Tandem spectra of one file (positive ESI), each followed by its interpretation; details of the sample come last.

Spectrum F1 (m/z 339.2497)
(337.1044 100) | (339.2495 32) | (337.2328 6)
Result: Best ion formula, uncertain: C18H36NaO4+. Some main peaks are unassigned, so the spectrum may be mixed. Eluted at 326 s.

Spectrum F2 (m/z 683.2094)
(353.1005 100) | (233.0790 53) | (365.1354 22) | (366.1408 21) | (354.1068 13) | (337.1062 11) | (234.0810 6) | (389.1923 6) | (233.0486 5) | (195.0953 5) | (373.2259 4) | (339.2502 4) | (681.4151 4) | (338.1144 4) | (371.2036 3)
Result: Best ion formula, uncertain: C36H36NaO12+. A better scan would help confirm this. Eluted at 326 s.

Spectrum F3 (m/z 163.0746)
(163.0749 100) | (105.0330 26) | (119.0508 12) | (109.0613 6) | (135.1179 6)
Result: Best ion formula, uncertain: C10H11O2+. Eluted at 335 s.
Candidates for C10H10O2 [M+H]+, with the chance of each: Benzoylacetone, CC(=O)CC(=O)c1ccccc1 (0.30); ethenyl 3-methylbenzoate, C=COC(=O)c1cccc(C)c1 (0.03); Allyl benzoate, C=CCOC(=O)c1ccccc1 (0.03); none of these (0.64)

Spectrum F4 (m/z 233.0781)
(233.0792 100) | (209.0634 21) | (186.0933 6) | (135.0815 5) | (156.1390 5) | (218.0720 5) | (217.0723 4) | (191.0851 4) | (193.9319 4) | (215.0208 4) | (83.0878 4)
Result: Best ion formula, uncertain: C11H14NaO4+. A better scan would help confirm this. Eluted at 328 s.

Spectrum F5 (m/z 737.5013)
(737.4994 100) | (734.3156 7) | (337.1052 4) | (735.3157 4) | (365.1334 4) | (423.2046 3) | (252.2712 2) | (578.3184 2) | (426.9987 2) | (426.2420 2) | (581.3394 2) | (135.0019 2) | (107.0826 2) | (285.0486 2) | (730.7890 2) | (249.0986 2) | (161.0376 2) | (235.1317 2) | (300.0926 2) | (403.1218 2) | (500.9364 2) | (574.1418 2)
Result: Composition C36H74NaO13+; not identified further. This ion alone may not settle the call. Eluted at 328 s.

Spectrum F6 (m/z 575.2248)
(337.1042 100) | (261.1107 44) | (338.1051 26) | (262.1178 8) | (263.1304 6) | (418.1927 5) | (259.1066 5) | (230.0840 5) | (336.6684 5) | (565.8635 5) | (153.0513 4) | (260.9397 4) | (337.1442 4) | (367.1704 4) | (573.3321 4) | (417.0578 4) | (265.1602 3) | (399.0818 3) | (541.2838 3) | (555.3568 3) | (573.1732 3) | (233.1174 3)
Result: Best ion formula, uncertain: C31H36NaO9+. Eluted at 321 s.

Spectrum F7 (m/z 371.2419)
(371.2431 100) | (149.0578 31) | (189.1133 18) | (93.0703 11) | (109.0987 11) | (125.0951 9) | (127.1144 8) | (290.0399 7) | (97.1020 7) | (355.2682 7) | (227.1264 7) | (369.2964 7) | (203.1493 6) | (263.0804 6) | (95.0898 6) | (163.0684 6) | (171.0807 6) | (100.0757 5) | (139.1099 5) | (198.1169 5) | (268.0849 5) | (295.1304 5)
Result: Best ion formula, uncertain: C20H35O6+. A better scan would help confirm this. Eluted at 323 s.

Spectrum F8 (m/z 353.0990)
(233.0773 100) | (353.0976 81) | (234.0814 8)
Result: Best ion formula, uncertain: C18H18NaO6+. Eluted at 325 s.
Candidates for C18H18O6 [M+Na]+, with the chance of each: O=C(OCCOCCOC(=O)c1ccccc1O)c1ccccc1 (in silico) (0.13); none of these (0.87)

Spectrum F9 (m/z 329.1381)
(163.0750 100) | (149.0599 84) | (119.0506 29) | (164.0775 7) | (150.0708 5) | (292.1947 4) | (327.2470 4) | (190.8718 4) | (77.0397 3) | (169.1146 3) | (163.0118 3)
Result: Ion C19H21O5+, likely [M+H]+ of C19H20O5; structure open. A better scan would help confirm this. Eluted at 336 s.

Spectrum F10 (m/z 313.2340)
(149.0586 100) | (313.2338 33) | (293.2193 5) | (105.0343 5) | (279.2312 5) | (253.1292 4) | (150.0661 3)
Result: Best ion formula, uncertain: C16H34NaO4+. This ion alone may not settle the call. Eluted at 330 s.

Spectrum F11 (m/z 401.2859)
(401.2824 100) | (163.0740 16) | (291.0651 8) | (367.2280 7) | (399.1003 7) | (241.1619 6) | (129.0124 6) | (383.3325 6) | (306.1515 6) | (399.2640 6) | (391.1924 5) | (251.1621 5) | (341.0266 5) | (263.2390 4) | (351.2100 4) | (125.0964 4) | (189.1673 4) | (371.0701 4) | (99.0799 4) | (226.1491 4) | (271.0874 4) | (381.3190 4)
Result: Fragments with one fitting formula: 125.0964 C8H13O+. Eluted at 330 s.

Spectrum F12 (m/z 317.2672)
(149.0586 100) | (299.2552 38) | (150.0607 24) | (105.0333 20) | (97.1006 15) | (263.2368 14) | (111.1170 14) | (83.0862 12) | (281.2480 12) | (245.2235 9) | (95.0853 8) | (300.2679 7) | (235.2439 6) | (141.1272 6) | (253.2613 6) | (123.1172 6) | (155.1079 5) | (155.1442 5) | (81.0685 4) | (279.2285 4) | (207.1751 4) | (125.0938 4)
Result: Ion C18H37O4+, likely [M+H]+ of C18H36O4; structure open. Eluted at 327 s.

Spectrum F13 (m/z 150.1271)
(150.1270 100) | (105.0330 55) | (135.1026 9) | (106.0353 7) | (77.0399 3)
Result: Best ion formula, uncertain: C10H16N+. A better scan would help confirm this. Eluted at 322 s.

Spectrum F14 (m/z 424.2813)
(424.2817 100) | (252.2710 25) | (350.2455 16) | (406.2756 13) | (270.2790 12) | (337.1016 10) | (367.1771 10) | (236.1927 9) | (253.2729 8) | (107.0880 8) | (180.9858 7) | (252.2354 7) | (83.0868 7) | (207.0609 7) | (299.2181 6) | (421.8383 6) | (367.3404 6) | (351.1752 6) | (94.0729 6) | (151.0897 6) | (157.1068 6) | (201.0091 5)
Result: Best ion formula, uncertain: C20H43NO6P+. A better scan would help confirm this. Eluted at 328 s.

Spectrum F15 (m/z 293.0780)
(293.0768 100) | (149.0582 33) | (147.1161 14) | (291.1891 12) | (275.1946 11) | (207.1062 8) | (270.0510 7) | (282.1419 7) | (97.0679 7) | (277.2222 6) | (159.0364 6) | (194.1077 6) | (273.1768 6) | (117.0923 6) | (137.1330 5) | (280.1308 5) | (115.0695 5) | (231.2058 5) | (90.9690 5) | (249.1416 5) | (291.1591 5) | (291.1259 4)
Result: Best ion formula, uncertain: C16H14NaO4+. A better scan would help confirm this. Eluted at 323 s.

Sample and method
Source: Homo sapiens
Instrument: maXis
Material: feces
Data set: Danone fermentation study
Keywords: fecal, fermentation, fermented foods
Repository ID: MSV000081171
